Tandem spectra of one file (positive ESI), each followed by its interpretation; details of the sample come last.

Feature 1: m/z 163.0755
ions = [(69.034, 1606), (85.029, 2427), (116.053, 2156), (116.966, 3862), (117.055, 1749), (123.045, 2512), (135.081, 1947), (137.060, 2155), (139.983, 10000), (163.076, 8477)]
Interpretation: Likely formula C10H10O2 ([M+H]+, ion C10H11O2+). Eluted at 93 s.

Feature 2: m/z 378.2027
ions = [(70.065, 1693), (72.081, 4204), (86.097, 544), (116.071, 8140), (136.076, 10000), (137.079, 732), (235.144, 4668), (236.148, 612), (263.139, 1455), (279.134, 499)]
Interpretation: [M+H]+ of C19H27N3O5; a weak lead is Tyr-Val-Pro, CC(C)C(NC(=O)C(N)Cc1ccc(O)cc1)C(=O)N1CCCC1C(=O)O or something close to it. Eluted at 95 s.
Peaks: 279.134: C14H19N2O4+ loss of C5H9NO | 263.139: C14H19N2O3+ | 235.144: C13H19N2O2+ | 136.076: C8H10NO+ | 116.071: C5H10NO2+ | 86.097: C5H12N+ | 72.081: C4H10N+ | 70.065: C4H8N+
Structure candidates for C19H27N3O5 [M+H]+, most likely first: Val-Tyr-Pro, CC(C)C(N)C(=O)NC(Cc1ccc(O)cc1)C(=O)N1CCCC1C(=O)O: 0.27 | Tyr-Val-Pro, CC(C)C(NC(=O)C(N)Cc1ccc(O)cc1)C(=O)N1CCCC1C(=O)O: 0.20 | none of these: 0.53

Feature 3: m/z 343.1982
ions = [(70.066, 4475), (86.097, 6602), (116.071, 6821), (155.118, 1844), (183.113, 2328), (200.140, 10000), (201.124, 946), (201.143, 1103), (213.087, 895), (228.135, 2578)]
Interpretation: [M+H]+ of C15H26N4O5; a weak lead is Asn-Leu-Pro, CC(C)CC(NC(=O)C(N)CC(N)=O)C(=O)N1CCCC1C(=O)O or something close to it. Eluted at 97 s.
Peaks: 228.135: C10H18N3O3+ | 213.087: C9H13N2O4+ | 201.124: C9H17N2O3+ | 200.140: C9H18N3O2+ | 183.113: C9H15N2O2+ | 155.118: C8H15N2O+ | 116.071: C5H10NO2+ | 86.097: C5H12N+ | 70.066: C4H8N+
Structure candidates for C15H26N4O5 [M+H]+, most likely first: Asn-Ile-Pro, CCC(C)C(NC(=O)C(N)CC(N)=O)C(=O)N1CCCC1C(=O)O: 0.27 | Asn-Leu-Pro, CC(C)CC(NC(=O)C(N)CC(N)=O)C(=O)N1CCCC1C(=O)O: 0.09 | none of these: 0.64

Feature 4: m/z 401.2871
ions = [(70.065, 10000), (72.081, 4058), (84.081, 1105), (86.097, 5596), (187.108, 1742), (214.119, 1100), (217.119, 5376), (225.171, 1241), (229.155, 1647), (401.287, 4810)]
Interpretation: Likely formula C18H36N6O4 ([M+H]+, ion C18H37N6O4+). A better scan would help confirm this. Eluted at 98 s.
Peaks: 401.287: C18H37N6O4+ (precursor) | 229.155: C11H21N2O3+ | 225.171: C11H21N4O+ | 217.119: C9H17N2O4+ | 214.119: C9H16N3O3+ | 187.108: C8H15N2O3+ | 86.097: C5H12N+ | 84.081: C5H10N+ | 72.081: C4H10N+ | 70.065: C4H8N+
Structure candidates for C18H36N6O4 [M+H]+, most likely first: Arg-Ile-Ile, CCC(C)C(NC(=O)C(NC(=O)C(N)CCCN=C(N)N)C(C)CC)C(=O)O: 0.07 | Arg-Ile-Leu, CCC(C)C(NC(=O)C(N)CCCN=C(N)N)C(=O)NC(CC(C)C)C(=O)O: 0.03 | Arg-Leu-Ile, CCC(C)C(NC(=O)C(CC(C)C)NC(=O)C(N)CCCN=C(N)N)C(=O)O: 0.03 | none of these: 0.87

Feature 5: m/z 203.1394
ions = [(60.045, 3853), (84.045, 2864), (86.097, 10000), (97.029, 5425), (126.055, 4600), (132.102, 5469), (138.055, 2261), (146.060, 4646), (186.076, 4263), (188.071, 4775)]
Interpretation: Likely formula C9H18N2O3 ([M+H]+, ion C9H19N2O3+). Eluted at 98 s.
Peaks: 132.102: C6H14NO2+ loss of C3H5NO | 126.055: C6H8NO2+ loss of C3H11NO | 97.029: C5H5O2+ | 86.097: C5H12N+ | 84.045: C4H6NO+ | 60.045: C2H6NO+
Structure candidates for C9H18N2O3 [M+H]+, most likely first: Ala-Leu, CC(C)CC(NC(=O)C(C)N)C(=O)O: 0.10 | Ala-Ile, CCC(C)C(NC(=O)C(C)N)C(=O)O: 0.10 | Leu-ala, CC(C)CC(N)C(=O)NC(C)C(=O)O: 0.05 | none of these: 0.75

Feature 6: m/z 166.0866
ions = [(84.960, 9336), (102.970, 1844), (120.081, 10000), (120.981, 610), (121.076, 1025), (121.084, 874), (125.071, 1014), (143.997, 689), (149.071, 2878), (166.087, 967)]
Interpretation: [M+H]+ of C9H11NO2, probably Phenylalanine, NC(Cc1ccccc1)C(=O)O. Much of the strong signal is not assigned to this ion. Eluted at 98 s.

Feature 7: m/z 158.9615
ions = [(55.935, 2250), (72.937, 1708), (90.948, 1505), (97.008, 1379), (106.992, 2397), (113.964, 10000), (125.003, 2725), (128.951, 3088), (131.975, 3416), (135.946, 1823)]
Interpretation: Reads as inorganic or metal-containing ion. Eluted at 100 s.

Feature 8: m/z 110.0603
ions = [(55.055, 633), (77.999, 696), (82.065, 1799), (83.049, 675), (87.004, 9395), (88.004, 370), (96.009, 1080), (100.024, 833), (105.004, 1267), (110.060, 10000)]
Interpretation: Best ion formula, uncertain: C6H8NO+. A better scan would help confirm this. Eluted at 101 s.

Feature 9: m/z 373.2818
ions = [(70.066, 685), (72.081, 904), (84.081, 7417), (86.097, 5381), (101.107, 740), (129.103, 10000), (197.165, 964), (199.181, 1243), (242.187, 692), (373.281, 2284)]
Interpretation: Likely formula C18H36N4O4 ([M+H]+, ion C18H37N4O4+). Class: Polypeptides. Eluted at 101 s.
Peaks: 373.281: C18H37N4O4+ (precursor) | 242.187: C12H24N3O2+ | 199.181: C11H23N2O+ | 197.165: C11H21N2O+ | 129.103: C6H13N2O+ | 101.107: C5H13N2+ | 86.097: C5H12N+ | 84.081: C5H10N+ | 72.081: C4H10N+ | 70.066: C4H8N+
Structure candidates for C18H36N4O4 [M+H]+, most likely first: Lys-Leu-Leu, CC(C)CC(NC(=O)C(CC(C)C)NC(=O)C(N)CCCCN)C(=O)O: 0.08 | Lys-Leu-Ile, CCC(C)C(NC(=O)C(CC(C)C)NC(=O)C(N)CCCCN)C(=O)O: 0.04 | Lys-Ile-Leu, CCC(C)C(NC(=O)C(N)CCCCN)C(=O)NC(CC(C)C)C(=O)O: 0.04 | Lys-Ile-Ile, CCC(C)C(NC(=O)C(NC(=O)C(N)CCCCN)C(C)CC)C(=O)O: 0.04 | none of these: 0.80

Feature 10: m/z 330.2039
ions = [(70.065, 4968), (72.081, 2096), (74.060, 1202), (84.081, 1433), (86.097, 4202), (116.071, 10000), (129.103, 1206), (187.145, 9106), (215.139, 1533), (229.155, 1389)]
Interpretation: Likely formula C15H27N3O5 ([M+H]+, ion C15H28N3O5+). Eluted at 103 s.
Peaks: 229.155: C11H21N2O3+ | 215.139: C10H19N2O3+ | 187.145: C9H19N2O2+ | 129.103: C6H13N2O+ | 116.071: C5H10NO2+ | 86.097: C5H12N+ | 84.081: C5H10N+ | 74.060: C3H8NO+ | 72.081: C4H10N+ | 70.065: C4H8N+
Structure candidates for C15H27N3O5 [M+H]+, most likely first: Thr-Ile-Pro, CCC(C)C(NC(=O)C(N)C(C)O)C(=O)N1CCCC1C(=O)O: 0.17 | Thr-Leu-Pro, CC(C)CC(NC(=O)C(N)C(C)O)C(=O)N1CCCC1C(=O)O: 0.09 | none of these: 0.74

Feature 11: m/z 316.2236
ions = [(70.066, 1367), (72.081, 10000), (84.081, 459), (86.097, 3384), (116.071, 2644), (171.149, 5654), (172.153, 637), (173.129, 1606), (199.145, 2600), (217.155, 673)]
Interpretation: [M+H]+ of C15H29N3O4; a weak lead is CC(C)C(N)C(=O)NC(C(=O)NC(C(=O)O)C(C)C)C(C)C or something close to it. Eluted at 108 s.
Peaks: 217.155: C10H21N2O3+ loss of C5H9NO | 199.145: C10H19N2O2+ | 173.129: C8H17N2O2+ | 171.149: C9H19N2O+ | 116.071: C5H10NO2+ | 86.097: C5H12N+ | 84.081: C5H10N+ | 72.081: C4H10N+ | 70.066: C4H8N+
Structure candidates for C15H29N3O4 [M+H]+, most likely first: CC(C)C(N)C(=O)NC(C(=O)NC(C(=O)O)C(C)C)C(C)C: 0.70 | none of these: 0.30

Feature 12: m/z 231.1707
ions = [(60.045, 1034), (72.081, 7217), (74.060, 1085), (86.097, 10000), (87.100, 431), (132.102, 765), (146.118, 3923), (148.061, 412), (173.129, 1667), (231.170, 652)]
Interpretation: [M+H]+ of C11H22N2O3; a weak lead is ValylIsoleucine, CCC(C)C(NC(=O)C(N)C(C)C)C(=O)O or something close to it. Eluted at 109 s.
Peaks: 231.170: C11H23N2O3+ (precursor) | 173.129: C8H17N2O2+ loss of C3H6O | 146.118: C7H16NO2+ loss of C4H7NO | 132.102: C6H14NO2+ loss of C5H9NO | 86.097: C5H12N+ | 74.060: C3H8NO+ | 72.081: C4H10N+ | 60.045: C2H6NO+

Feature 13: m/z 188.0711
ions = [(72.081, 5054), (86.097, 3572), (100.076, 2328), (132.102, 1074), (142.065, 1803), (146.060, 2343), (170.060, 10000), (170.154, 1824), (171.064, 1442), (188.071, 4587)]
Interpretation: Composition C11H10NO2+; not identified further. Eluted at 111 s.

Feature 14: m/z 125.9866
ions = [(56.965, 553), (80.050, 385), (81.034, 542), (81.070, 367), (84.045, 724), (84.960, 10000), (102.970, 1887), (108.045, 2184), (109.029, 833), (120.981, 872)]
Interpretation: Probably not a sample metabolite as such: calcium adduct ion, CaC3H4NO2+. Eluted at 113 s.

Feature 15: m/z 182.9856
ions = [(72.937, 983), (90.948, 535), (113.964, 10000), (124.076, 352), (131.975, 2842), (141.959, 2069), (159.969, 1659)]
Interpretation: Reads as inorganic or metal-containing ion. Eluted at 113 s.

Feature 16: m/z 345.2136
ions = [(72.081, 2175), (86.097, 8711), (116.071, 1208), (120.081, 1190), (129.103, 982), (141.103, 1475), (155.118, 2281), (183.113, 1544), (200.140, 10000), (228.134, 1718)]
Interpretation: [M+H]+ of C15H28N4O5; a weak lead is Asn-Ile-Val, CCC(C)C(NC(=O)C(N)CC(N)=O)C(=O)NC(C(=O)O)C(C)C or something close to it. Eluted at 113 s.
Peaks: 228.134: C10H18N3O3+ | 200.140: C9H18N3O2+ | 183.113: C9H15N2O2+ | 155.118: C8H15N2O+ | 141.103: C7H13N2O+ | 129.103: C6H13N2O+ | 120.081: C8H10N+ | 116.071: C5H10NO2+ | 86.097: C5H12N+ | 72.081: C4H10N+
Structure candidates for C15H28N4O5 [M+H]+, most likely first: Asn-Ile-Val, CCC(C)C(NC(=O)C(N)CC(N)=O)C(=O)NC(C(=O)O)C(C)C: 0.29 | Asn-Leu-Val, CC(C)CC(NC(=O)C(N)CC(N)=O)C(=O)NC(C(=O)O)C(C)C: 0.07 | none of these: 0.64

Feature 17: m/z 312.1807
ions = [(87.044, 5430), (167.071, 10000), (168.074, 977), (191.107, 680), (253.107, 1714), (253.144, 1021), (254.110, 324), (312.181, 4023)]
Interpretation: Likely formula C16H26NO5 ([M]+, ion C16H26NO5+). Eluted at 115 s.
Peaks: 312.181: C16H26NO5+ (precursor) | 253.144: C14H21O4+ loss of C2H5NO | 253.107: C13H17O5+ loss of C3H9N | 191.107: C12H15O2+ | 167.071: C9H11O3+ | 87.044: C4H7O2+

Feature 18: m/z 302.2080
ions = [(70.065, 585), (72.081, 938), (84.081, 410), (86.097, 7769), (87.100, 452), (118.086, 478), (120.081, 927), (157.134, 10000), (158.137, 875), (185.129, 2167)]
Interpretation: [M+H]+ of C14H27N3O4; a weak lead is Ala-Ile-Val, CCC(C)C(NC(=O)C(C)N)C(=O)NC(C(=O)O)C(C)C or something close to it. Eluted at 118 s.
Peaks: 185.129: C9H17N2O2+ | 157.134: C8H17N2O+ | 120.081: C8H10N+ | 118.086: C5H12NO2+ | 86.097: C5H12N+ | 84.081: C5H10N+ | 72.081: C4H10N+ | 70.065: C4H8N+
Structure candidates for C14H27N3O4 [M+H]+, most likely first: Ala-Ile-Val, CCC(C)C(NC(=O)C(C)N)C(=O)NC(C(=O)O)C(C)C: 0.57 | Ala-Leu-Val, CC(C)CC(NC(=O)C(C)N)C(=O)NC(C(=O)O)C(C)C: 0.06 | none of these: 0.37

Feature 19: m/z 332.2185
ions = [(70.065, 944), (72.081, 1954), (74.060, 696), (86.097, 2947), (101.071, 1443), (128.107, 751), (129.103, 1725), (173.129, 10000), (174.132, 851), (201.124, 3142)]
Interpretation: Likely formula C15H29N3O5 ([M+H]+, ion C15H30N3O5+). Eluted at 120 s.
Peaks: 201.124: C9H17N2O3+ | 173.129: C8H17N2O2+ | 129.103: C6H13N2O+ | 128.107: C7H14NO+ | 101.071: C4H9N2O+ | 86.097: C5H12N+ | 74.060: C3H8NO+ | 72.081: C4H10N+ | 70.065: C4H8N+
Structure candidates for C15H29N3O5 [M+H]+, most likely first: Thr-Val-Leu, CC(C)CC(NC(=O)C(NC(=O)C(N)C(C)O)C(C)C)C(=O)O: 0.20 | Thr-Val-Ile, CCC(C)C(NC(=O)C(NC(=O)C(N)C(C)O)C(C)C)C(=O)O: 0.14 | none of these: 0.66

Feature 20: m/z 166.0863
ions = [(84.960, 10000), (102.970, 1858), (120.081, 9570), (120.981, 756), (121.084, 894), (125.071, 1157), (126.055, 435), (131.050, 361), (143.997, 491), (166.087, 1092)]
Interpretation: Composition C9H12NO2+; not identified further. Possibly formed in the source. Much of the strong signal is not assigned to this ion. Eluted at 122 s.

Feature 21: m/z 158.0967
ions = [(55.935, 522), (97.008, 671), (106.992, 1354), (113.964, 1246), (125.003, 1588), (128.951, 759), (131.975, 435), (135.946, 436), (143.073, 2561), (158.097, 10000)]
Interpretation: Composition C11H12N+; not identified further. Possibly formed in the source. Eluted at 124 s.

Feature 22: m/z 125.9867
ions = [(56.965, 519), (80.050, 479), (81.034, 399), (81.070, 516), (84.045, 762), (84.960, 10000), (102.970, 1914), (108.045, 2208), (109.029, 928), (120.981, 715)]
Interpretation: Probably not a sample metabolite as such: calcium adduct ion, CaC3H4NO2+. Eluted at 126 s.

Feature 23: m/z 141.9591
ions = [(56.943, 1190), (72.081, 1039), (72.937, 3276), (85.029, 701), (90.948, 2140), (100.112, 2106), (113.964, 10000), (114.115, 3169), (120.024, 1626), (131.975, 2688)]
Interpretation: Reads as inorganic or metal-containing ion. Eluted at 128 s.

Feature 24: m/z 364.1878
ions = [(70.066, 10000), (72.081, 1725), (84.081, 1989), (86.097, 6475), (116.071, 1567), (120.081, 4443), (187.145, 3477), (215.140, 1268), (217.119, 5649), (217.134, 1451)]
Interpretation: [M+H]+ of C18H25N3O5; a weak lead is Thr-Pro-Phe, CC(O)C(N)C(=O)N1CCCC1C(=O)NC(Cc1ccccc1)C(=O)O or something close to it. A better scan would help confirm this. Eluted at 129 s.
Peaks: 217.134: C13H17N2O+ | 217.119: C9H17N2O4+ | 215.140: C10H19N2O3+ | 187.145: C9H19N2O2+ | 120.081: C8H10N+ | 116.071: C5H10NO2+ | 86.097: C5H12N+ | 84.081: C5H10N+ | 72.081: C4H10N+ | 70.066: C4H8N+
Structure candidates for C18H25N3O5 [M+H]+, most likely first: Thr-Pro-Phe, CC(O)C(N)C(=O)N1CCCC1C(=O)NC(Cc1ccccc1)C(=O)O: 0.52 | none of these: 0.48

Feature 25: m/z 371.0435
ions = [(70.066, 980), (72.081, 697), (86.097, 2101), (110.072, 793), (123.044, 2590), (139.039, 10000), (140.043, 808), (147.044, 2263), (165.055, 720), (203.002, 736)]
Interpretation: By mass alone: 139.039 C7H7O3+, 123.044 C7H7O2+, 110.072 C5H8N3+, 86.097 C5H12N+, 72.081 C4H10N+, 70.066 C4H8N+. Often a marker: 86.097 (leucine or isoleucine immonium); isomers are possible. Eluted at 129 s.

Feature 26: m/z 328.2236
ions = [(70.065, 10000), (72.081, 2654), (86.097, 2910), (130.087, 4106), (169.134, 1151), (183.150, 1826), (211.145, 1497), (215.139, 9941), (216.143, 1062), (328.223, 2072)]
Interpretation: [M+H]+ of C16H29N3O4; a weak lead is CCC(C)C(NC(=O)C1CCCN1C(=O)C(N)C(C)C)C(=O)O or something close to it. Eluted at 138 s.
Peaks: 328.223: C16H30N3O4+ (precursor) | 215.139: C10H19N2O3+ | 211.145: C11H19N2O2+ | 183.150: C10H19N2O+ | 169.134: C9H17N2O+ | 130.087: C6H12NO2+ | 86.097: C5H12N+ | 72.081: C4H10N+ | 70.065: C4H8N+
Structure candidates for C16H29N3O4 [M+H]+, most likely first: Ile-Pro-Val, CCC(C)C(N)C(=O)N1CCCC1C(=O)NC(C(=O)O)C(C)C: 0.28 | Leu-Pro-Val, CC(C)CC(N)C(=O)N1CCCC1C(=O)NC(C(=O)O)C(C)C: 0.10 | CCC(C)C(NC(=O)C1CCCN1C(=O)C(N)C(C)C)C(=O)O: 0.03 | none of these: 0.59

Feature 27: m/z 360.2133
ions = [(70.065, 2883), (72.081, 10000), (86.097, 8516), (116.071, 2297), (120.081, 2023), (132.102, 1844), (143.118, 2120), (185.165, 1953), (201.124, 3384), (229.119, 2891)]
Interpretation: Likely formula C16H29N3O6 ([M+H]+, ion C16H30N3O6+). Eluted at 140 s.
Peaks: 229.119: C10H17N2O4+ | 201.124: C9H17N2O3+ | 185.165: C10H21N2O+ | 143.118: C7H15N2O+ | 132.102: C6H14NO2+ | 120.081: C8H10N+ | 116.071: C5H10NO2+ | 86.097: C5H12N+ | 72.081: C4H10N+ | 70.065: C4H8N+
Structure candidates for C16H29N3O6 [M+H]+, most likely first: Val-Glu-Ile, CCC(C)C(NC(=O)C(CCC(=O)O)NC(=O)C(N)C(C)C)C(=O)O: 0.07 | Glu-Val-Ile, CCC(C)C(NC(=O)C(NC(=O)C(N)CCC(=O)O)C(C)C)C(=O)O: 0.03 | none of these: 0.90

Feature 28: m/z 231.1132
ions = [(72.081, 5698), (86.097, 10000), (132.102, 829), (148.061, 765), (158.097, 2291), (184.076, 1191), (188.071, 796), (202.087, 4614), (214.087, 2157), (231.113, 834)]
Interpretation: Composition C13H15N2O2+; not identified further. Eluted at 148 s.
Peaks: 231.113: C13H15N2O2+ (precursor) | 214.087: C13H12NO2+ loss of NH3 | 202.087: C12H12NO2+ loss of CH3N | 188.071: C11H10NO2+ loss of C2H5N | 184.076: C12H10NO+ loss of CH5NO | 158.097: C11H12N+ loss of C2H3NO2 | 72.081: C4H10N+

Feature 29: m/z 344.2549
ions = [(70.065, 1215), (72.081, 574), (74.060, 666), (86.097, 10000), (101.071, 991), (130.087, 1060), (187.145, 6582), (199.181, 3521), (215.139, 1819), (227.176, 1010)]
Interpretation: [M+H]+ of C17H33N3O4; a weak lead is Leu-Ile-Val, CCC(C)C(NC(=O)C(N)CC(C)C)C(=O)NC(C(=O)O)C(C)C or something close to it. Eluted at 152 s.
Peaks: 227.176: C12H23N2O2+ | 215.139: C10H19N2O3+ | 199.181: C11H23N2O+ | 187.145: C9H19N2O2+ | 130.087: C6H12NO2+ | 101.071: C4H9N2O+ | 86.097: C5H12N+ | 74.060: C3H8NO+ | 72.081: C4H10N+ | 70.065: C4H8N+
Structure candidates for C17H33N3O4 [M+H]+, most likely first: Leu-Leu-Val, CC(C)CC(N)C(=O)NC(CC(C)C)C(=O)NC(C(=O)O)C(C)C: 0.05 | Ile-Leu-Val, CCC(C)C(N)C(=O)NC(CC(C)C)C(=O)NC(C(=O)O)C(C)C: 0.03 | Leu-Ile-Val, CCC(C)C(NC(=O)C(N)CC(C)C)C(=O)NC(C(=O)O)C(C)C: 0.03 | none of these: 0.89

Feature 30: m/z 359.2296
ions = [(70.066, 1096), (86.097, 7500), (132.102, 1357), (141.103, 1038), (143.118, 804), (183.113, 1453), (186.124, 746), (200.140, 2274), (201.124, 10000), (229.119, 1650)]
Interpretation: [M+H]+ of C16H30N4O5; a weak lead is Asn-Ile-Leu, CCC(C)C(NC(=O)C(N)CC(N)=O)C(=O)NC(CC(C)C)C(=O)O or something close to it. Eluted at 157 s.
Peaks: 229.119: C10H17N2O4+ | 201.124: C9H17N2O3+ | 200.140: C9H18N3O2+ | 186.124: C8H16N3O2+ | 183.113: C9H15N2O2+ | 143.118: C7H15N2O+ | 141.103: C7H13N2O+ | 132.102: C6H14NO2+ | 86.097: C5H12N+ | 70.066: C4H8N+

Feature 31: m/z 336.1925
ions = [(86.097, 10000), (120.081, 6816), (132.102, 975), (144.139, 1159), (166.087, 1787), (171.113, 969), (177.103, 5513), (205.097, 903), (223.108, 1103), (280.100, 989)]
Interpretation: [M+H]+ of C17H25N3O4; a weak lead is Leu-Gly-Phe, CC(C)CC(N)C(=O)NCC(=O)NC(Cc1ccccc1)C(=O)O or something close to it. Eluted at 159 s.
Peaks: 223.108: C11H15N2O3+ | 205.097: C11H13N2O2+ | 177.103: C10H13N2O+ | 171.113: C8H15N2O2+ | 166.087: C9H12NO2+ | 144.139: C8H18NO+ | 132.102: C6H14NO2+ | 120.081: C8H10N+ | 86.097: C5H12N+
Structure candidates for C17H25N3O4 [M+H]+, most likely first: Leu-Gly-Phe, CC(C)CC(N)C(=O)NCC(=O)NC(Cc1ccccc1)C(=O)O: 0.14 | Ile-Gly-Phe, CCC(C)C(N)C(=O)NCC(=O)NC(Cc1ccccc1)C(=O)O: 0.06 | Gly-Leu-Phe, CC(C)CC(NC(=O)CN)C(=O)NC(Cc1ccccc1)C(=O)O: 0.05 | none of these: 0.75

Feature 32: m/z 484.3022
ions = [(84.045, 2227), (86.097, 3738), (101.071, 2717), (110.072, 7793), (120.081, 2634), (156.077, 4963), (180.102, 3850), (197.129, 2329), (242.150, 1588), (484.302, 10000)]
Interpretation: Best ion formula, uncertain: C24H42N3O7+. Eluted at 182 s.
Peaks: 484.302: C24H42N3O7+ (precursor) | 242.150: C11H20N3O3+ | 197.129: C10H17N2O2+ | 180.102: C10H14NO2+ | 156.077: C6H10N3O2+ | 120.081: C8H10N+ | 110.072: C5H8N3+ | 101.071: C4H9N2O+ | 86.097: C5H12N+ | 84.045: C4H6NO+

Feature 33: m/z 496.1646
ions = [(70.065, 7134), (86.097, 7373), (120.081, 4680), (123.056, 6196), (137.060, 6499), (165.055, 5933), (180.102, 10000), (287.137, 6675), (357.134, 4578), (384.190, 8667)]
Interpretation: By mass alone: 137.060 C8H9O2+, 123.056 C6H7N2O+, 120.081 C8H10N+, 86.097 C5H12N+, 70.065 C4H8N+. Often a marker: 120.081 (phenylalanine immonium), 86.097 (leucine or isoleucine immonium), 70.065 (proline immonium); isomers are possible. Eluted at 183 s.

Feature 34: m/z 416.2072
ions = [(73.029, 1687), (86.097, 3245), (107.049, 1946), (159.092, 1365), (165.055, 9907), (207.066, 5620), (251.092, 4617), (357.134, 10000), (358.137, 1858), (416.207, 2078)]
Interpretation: Best ion formula, uncertain: C23H30NO6+. Eluted at 185 s.
Peaks: 416.207: C23H30NO6+ (precursor) | 357.134: C20H21O6+ loss of C3H9N | 251.092: C13H15O5+ | 207.066: C11H11O4+ | 165.055: C9H9O3+ | 107.049: C7H7O+ | 86.097: C5H12N+ | 73.029: C3H5O2+

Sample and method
Organism or sample type: Homo sapiens
Instrument: Q Exactive
Preparation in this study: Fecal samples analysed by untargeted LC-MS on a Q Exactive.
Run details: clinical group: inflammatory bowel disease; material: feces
Title: IBD Stool Samples Metabolomics
Accession: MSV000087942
